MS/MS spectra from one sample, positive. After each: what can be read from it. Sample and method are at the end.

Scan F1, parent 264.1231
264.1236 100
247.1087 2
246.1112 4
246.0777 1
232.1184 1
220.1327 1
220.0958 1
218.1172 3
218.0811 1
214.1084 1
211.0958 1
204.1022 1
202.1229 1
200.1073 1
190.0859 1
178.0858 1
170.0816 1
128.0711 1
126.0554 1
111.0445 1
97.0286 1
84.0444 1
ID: Ion formula C14H18NO4+; adduct and structure open. Estimated probability 0.99. Retention 1.0 min.
Fragment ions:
- 264.1236 C14H18NO4+ precursor
- 220.1327 C13H18NO2+ loss of CO2
- 218.1172 C13H16NO2+ loss of CH2O2
- 218.0811 C12H12NO3+ loss of C2H6O
- 214.1084 C10H16NO4+ loss of C4H2
- 211.0958 C11H15O4+ loss of C3H3N
- 204.1022 C12H14NO2+ loss of C2H4O2
- 202.1229 C13H16NO+ loss of CH2O3
- 200.1073 C13H14NO+ loss of CH2O2 + H2O
- 190.0859 C11H12NO2+ loss of C3H6O2
- 178.0858 C10H12NO2+ loss of C4H6O2
- 170.0816 C8H12NO3+ loss of C6H6O
- 128.0711 C6H10NO2+
- 126.0554 C6H8NO2+
- 111.0445 C6H7O2+
- 97.0286 C5H5O2+
- 84.0444 C4H6NO+

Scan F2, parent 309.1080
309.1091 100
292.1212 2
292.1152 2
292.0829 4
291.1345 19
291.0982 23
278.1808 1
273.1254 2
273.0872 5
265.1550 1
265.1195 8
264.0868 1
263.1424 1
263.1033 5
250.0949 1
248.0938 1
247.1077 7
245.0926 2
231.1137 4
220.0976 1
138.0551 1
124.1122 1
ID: C14H17N2O6+; most likely C14H16N2O6 as [M+H]+. No structure assigned. Estimated probability 0.87. Retention 1.0 min.
Fragment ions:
- 309.1091 C14H17N2O6+ precursor
- 292.0829 C14H14NO6+ loss of NH3
- 291.0982 C14H15N2O5+ loss of H2O
- 273.0872 C14H13N2O4+ loss of 2 H2O
- 264.0868 C13H14NO5+ loss of CH3NO
- 263.1033 C13H15N2O4+ loss of CH2O2
- 247.1077 C13H15N2O3+ loss of CH2O3
- 245.0926 C13H13N2O3+ loss of CH2O2 + H2O
- 231.1137 C13H15N2O2+ loss of CH2O4
- 220.0976 C12H14NO3+ loss of C2H3NO3
- 138.0551 C7H8NO2+
- 124.1122 C8H14N+
Chance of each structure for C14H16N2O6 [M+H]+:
- 0.10 Indicaxanthin, O=C([O-])C1=CC(=CC=[N+]2CCCC2C(=O)O)CC(C(=O)O)N1
- 0.90 other

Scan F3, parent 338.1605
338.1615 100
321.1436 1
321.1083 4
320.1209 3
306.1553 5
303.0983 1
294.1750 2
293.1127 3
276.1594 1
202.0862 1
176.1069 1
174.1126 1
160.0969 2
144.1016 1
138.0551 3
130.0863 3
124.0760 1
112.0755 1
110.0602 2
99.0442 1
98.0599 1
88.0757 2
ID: Ion formula probably C17H24NO6+. This scan alone may not settle the call. Estimated probability 0.70. Retention 1.0 min.
Fragment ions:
- 338.1615 C17H24NO6+ precursor
- 276.1594 C16H22NO3+ loss of CH2O3
- 202.0862 C12H12NO2+
- 176.1069 C11H14NO+
- 174.1126 C8H16NO3+
- 160.0969 C7H14NO3+
- 99.0442 C5H7O2+

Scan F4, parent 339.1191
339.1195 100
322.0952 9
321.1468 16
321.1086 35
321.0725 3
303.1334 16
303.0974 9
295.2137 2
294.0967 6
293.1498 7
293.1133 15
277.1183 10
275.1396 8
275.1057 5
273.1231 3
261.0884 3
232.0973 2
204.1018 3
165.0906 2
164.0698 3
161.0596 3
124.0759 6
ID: C15H19N2O7+; most likely C15H18N2O7 as [M+H]+. No structure assigned. Estimated probability 0.84. Retention 1.0 min.
Fragment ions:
- 339.1195 C15H19N2O7+ precursor
- 321.1086 C15H17N2O6+ loss of H2O
- 303.0974 C15H15N2O5+ loss of 2 H2O
- 294.0967 C14H16NO6+ loss of CH3NO
- 293.1133 C14H17N2O5+ loss of CH2O2
- 277.1183 C14H17N2O4+ loss of CH2O3
- 232.0973 C13H14NO3+
- 204.1018 C12H14NO2+
- 165.0906 C10H13O2+
- 164.0698 C9H10NO2+
- 161.0596 C10H9O2+
- 124.0759 C7H10NO+

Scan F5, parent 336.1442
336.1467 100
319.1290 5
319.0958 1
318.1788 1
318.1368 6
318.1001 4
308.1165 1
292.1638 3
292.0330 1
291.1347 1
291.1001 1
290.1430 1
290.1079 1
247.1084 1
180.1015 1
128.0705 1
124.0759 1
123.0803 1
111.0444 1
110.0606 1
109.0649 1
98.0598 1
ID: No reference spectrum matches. No formula scored well. Fragments with one fitting formula: 128.0705 C6H10NO2+, 124.0759 C7H10NO+, 123.0803 C8H11O+, 111.0444 C6H7O2+, 110.0606 C6H8NO+, 109.0649 C7H9O+, 98.0598 C5H8NO+. Retention 1.1 min.

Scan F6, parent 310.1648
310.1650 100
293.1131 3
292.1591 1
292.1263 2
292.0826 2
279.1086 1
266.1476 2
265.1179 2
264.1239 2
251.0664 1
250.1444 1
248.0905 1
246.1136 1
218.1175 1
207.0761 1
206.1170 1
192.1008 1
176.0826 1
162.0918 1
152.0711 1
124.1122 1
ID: Ion formula C16H24NO5+; adduct and structure open. Another ion of the same compound would help confirm this. Retention 1.1 min.

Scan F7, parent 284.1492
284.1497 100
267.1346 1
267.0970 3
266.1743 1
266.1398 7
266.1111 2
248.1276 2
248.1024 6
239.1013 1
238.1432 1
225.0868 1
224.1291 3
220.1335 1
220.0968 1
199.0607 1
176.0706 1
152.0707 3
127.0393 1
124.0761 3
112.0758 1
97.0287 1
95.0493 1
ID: Ion formula C14H22NO5+; adduct and structure open. This scan alone may not settle the call. Estimated probability 0.97. Retention 1.1 min.
Fragment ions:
- 284.1497 C14H22NO5+ precursor
- 266.1398 C14H20NO4+ loss of H2O
- 248.1276 C14H18NO3+ loss of 2 H2O
- 238.1432 C13H20NO3+ loss of CH2O2
- 224.1291 C12H18NO3+ loss of C2H4O2
- 220.1335 C13H18NO2+ loss of CH2O2 + H2O
- 220.0968 C12H14NO3+ loss of C2H8O2
- 199.0607 C9H11O5+ loss of C5H11N
- 152.0707 C8H10NO2+
- 127.0393 C6H7O3+
- 124.0761 C7H10NO+
- 112.0758 C6H10NO+
- 97.0287 C5H5O2+
- 95.0493 C6H7O+

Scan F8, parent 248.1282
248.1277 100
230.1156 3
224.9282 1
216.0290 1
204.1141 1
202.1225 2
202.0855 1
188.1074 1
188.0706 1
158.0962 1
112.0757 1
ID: C14H18NO3+; most likely C14H17NO3 as [M+H]+. No structure assigned. Estimated probability 0.70. Retention 1.1 min.
Fragment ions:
- 248.1277 C14H18NO3+ precursor
- 204.1141 C13H16O2+•
- 202.1225 C13H16NO+ loss of CH2O2
- 202.0855 C12H12NO2+ loss of C2H6O
- 188.1074 C12H14NO+ loss of C2H4O2
- 188.0706 C11H10NO2+ loss of C3H8O
- 158.0962 C11H12N+ loss of C3H6O3
- 112.0757 C6H10NO+

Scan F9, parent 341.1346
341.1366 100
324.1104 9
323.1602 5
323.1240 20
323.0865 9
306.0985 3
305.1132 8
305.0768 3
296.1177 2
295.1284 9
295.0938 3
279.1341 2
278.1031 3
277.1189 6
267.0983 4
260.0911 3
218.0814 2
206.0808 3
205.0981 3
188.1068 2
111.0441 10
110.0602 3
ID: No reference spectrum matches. No formula scored well. Losses from the precursor: H2O to 323.1240, 2 H2O to 305.1132, CH2O2 to 295.1284, CH2O2 + H2O to 277.1189. Fragments with one fitting formula: 111.0441 C6H7O2+, 110.0602 C6H8NO+. Retention 1.1 min.

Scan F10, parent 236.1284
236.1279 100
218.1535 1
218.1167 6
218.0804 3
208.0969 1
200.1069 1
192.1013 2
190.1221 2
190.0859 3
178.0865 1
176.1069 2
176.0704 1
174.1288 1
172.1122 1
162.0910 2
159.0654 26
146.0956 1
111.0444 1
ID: Ion formula probably C13H18NO3+. Retention 1.2 min.

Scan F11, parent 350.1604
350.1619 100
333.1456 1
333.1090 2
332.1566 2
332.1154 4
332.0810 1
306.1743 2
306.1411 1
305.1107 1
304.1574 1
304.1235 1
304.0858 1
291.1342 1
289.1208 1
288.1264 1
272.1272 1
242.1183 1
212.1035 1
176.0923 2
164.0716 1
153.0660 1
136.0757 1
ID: Ion formula probably C18H24NO6+. Another ion of the same compound would help confirm this. Retention 1.3 min.

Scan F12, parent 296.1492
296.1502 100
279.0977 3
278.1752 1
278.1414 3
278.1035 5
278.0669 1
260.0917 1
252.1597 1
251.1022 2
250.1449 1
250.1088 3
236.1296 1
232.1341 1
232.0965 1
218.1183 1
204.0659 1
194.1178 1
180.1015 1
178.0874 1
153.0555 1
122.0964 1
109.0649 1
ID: Ion formula probably C15H22NO5+. This scan alone may not settle the call. Retention 1.3 min.

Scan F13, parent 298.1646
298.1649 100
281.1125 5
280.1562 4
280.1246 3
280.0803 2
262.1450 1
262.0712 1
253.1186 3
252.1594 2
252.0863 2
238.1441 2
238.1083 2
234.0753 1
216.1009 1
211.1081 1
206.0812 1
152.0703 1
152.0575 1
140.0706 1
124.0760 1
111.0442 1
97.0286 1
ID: Ion formula probably C15H24NO5+. This scan alone may not settle the call. Retention 1.4 min.

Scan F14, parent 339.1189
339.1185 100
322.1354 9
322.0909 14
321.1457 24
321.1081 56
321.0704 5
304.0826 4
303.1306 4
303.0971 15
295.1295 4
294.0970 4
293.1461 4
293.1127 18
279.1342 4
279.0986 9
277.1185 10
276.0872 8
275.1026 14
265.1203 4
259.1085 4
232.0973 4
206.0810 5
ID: C15H19N2O7+; most likely C15H18N2O7 as [M+H]+. No structure assigned. Estimated probability 0.86. Retention 1.4 min.
Fragment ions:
- 339.1185 C15H19N2O7+ precursor
- 322.0909 C15H16NO7+ loss of NH3
- 321.1081 C15H17N2O6+ loss of H2O
- 304.0826 C15H14NO6+ loss of H2O + NH3
- 303.0971 C15H15N2O5+ loss of 2 H2O
- 295.1295 C14H19N2O5+ loss of CO2
- 294.0970 C14H16NO6+ loss of CH3NO
- 293.1127 C14H17N2O5+ loss of CH2O2
- 279.0986 C13H15N2O5+ loss of C2H4O2
- 277.1185 C14H17N2O4+ loss of CH2O3
- 276.0872 C14H14NO5+ loss of CH5NO2
- 275.1026 C14H15N2O4+ loss of CH2O2 + H2O
- 259.1085 C14H15N2O3+ loss of CH4O4
- 232.0973 C13H14NO3+
- 206.0810 C11H12NO3+

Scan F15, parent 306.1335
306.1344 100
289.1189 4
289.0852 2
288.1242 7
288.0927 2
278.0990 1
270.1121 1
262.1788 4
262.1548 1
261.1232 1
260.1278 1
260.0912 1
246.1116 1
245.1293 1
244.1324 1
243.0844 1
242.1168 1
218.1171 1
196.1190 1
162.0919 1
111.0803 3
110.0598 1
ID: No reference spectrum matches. No formula scored well. Losses from the precursor: 2 H2O to 270.1121, CH2O2 to 260.1278, C2H6O to 260.0912, CH2O2 + H2O to 242.1168. Fragments with one fitting formula: 111.0803 C7H11O+, 110.0598 C6H8NO+. Retention 1.5 min.

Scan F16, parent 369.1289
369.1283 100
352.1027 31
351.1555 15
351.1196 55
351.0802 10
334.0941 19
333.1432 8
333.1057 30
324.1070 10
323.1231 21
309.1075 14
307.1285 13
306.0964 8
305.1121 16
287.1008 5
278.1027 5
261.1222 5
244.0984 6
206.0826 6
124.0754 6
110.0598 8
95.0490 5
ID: Ion formula probably C16H21N2O8+. Another ion of the same compound would help confirm this. Estimated probability 0.78. Retention 1.5 min.
Fragment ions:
- 369.1283 C16H21N2O8+ precursor
- 352.1027 C16H18NO8+ loss of NH3
- 351.1196 C16H19N2O7+ loss of H2O
- 324.1070 C15H18NO7+ loss of CH3NO
- 323.1231 C15H19N2O6+ loss of CH2O2
- 309.1075 C14H17N2O6+ loss of C2H4O2
- 307.1285 C15H19N2O5+ loss of CH2O3
- 306.0964 C15H16NO6+ loss of CH5NO2
- 305.1121 C15H17N2O5+ loss of CH2O2 + H2O
- 278.1027 C14H16NO5+ loss of C2H5NO3
- 124.0754 C7H10NO+
- 110.0598 C6H8NO+
- 95.0490 C6H7O+

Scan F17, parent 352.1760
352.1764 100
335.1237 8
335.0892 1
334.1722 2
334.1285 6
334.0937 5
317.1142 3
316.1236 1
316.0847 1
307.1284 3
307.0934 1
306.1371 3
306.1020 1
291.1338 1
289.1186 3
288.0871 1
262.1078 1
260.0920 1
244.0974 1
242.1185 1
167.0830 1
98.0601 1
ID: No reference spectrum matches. No formula scored well. Fragments with one fitting formula: 98.0601 C5H8NO+. Retention 1.5 min.

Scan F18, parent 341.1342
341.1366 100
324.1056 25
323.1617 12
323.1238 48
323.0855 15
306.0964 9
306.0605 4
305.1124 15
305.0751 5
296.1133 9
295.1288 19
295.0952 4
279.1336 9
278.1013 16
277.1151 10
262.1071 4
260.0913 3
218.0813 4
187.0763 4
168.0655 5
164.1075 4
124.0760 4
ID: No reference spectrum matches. No formula scored well. Losses from the precursor: H2O to 323.1238, 2 H2O to 305.1124, CH3NO to 296.1133, CH2O2 to 295.1288. Fragments with one fitting formula: 168.0655 C8H10NO3+, 164.1075 C10H14NO+, 124.0760 C7H10NO+. Retention 1.5 min.

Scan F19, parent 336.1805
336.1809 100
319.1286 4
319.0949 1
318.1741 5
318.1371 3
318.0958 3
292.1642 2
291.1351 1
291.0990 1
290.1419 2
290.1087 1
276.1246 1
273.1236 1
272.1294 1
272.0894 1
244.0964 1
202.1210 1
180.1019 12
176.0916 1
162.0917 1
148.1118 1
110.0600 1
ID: Ion formula probably C18H26NO5+. This scan alone may not settle the call. Retention 1.6 min.

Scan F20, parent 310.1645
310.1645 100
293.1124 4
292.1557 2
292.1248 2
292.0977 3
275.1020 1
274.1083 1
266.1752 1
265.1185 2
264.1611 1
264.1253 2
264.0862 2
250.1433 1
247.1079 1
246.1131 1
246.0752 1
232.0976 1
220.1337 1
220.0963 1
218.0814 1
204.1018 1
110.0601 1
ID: Likely metal adduct ion. Estimated probability 0.57. Retention 1.6 min.

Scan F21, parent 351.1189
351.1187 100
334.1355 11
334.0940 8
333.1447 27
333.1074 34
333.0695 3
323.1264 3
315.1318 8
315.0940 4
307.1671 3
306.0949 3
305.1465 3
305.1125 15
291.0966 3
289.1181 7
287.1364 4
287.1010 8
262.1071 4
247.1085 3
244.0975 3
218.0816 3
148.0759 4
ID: Ion formula probably C16H19N2O7+. This scan alone may not settle the call. Estimated probability 0.82. Retention 1.6 min.
Fragment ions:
- 351.1187 C16H19N2O7+ precursor
- 333.1074 C16H17N2O6+ loss of H2O
- 305.1125 C15H17N2O5+ loss of CH2O2
- 291.0966 C14H15N2O5+ loss of C2H4O2
- 289.1181 C15H17N2O4+ loss of CH2O3
- 287.1010 C12H17NO7+•
- 262.1071 C14H16NO4+ loss of C2H3NO3
- 247.1085 C13H15N2O3+
- 244.0975 C14H14NO3+
- 218.0816 C12H12NO3+
- 148.0759 C9H10NO+

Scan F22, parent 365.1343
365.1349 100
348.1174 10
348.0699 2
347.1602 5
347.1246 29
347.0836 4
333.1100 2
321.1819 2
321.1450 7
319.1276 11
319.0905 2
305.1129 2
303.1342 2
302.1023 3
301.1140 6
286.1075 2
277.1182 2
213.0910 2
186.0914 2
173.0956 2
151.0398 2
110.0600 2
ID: Ion formula probably C17H21N2O7+. Estimated probability 0.77. Retention 1.6 min.
Fragment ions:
- 365.1349 C17H21N2O7+ precursor
- 347.1246 C17H19N2O6+ loss of H2O
- 321.1450 C16H21N2O5+ loss of CO2
- 319.1276 C16H19N2O5+ loss of CH2O2
- 305.1129 C15H17N2O5+ loss of C2H4O2
- 303.1342 C16H19N2O4+ loss of CH2O3
- 302.1023 C16H16NO5+ loss of CH5NO2
- 286.1075 C16H16NO4+ loss of CH5NO3
- 277.1182 C14H17N2O4+ loss of C3H4O3
- 213.0910 C14H13O2+
- 186.0914 C12H12NO+
- 173.0956 C12H13O+
- 151.0398 C8H7O3+
- 110.0600 C6H8NO+

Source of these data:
Source given for the study: environmental samples
Acquired on: Q Exactive
Preparation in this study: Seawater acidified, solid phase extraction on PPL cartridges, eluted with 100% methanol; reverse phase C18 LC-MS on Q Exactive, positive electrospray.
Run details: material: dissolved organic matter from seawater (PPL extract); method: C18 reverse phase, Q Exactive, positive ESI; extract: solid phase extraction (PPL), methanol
Title: Lab ETNP 2017 and 2018
Keywords: DOM, marine metabolomes
MassIVE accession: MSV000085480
